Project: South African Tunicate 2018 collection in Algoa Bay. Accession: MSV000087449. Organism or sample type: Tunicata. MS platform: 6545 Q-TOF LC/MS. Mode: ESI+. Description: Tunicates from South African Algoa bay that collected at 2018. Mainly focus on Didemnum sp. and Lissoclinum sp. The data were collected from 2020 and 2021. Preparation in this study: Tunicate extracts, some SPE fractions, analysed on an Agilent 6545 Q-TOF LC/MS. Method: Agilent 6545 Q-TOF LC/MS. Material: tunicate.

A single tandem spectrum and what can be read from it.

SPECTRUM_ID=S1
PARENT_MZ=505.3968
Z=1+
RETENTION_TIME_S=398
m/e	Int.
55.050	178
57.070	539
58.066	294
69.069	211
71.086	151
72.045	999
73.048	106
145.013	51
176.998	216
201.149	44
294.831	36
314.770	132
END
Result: Low-mass fragments fit 72.045 C3H6NO+, 57.070 C4H9+.
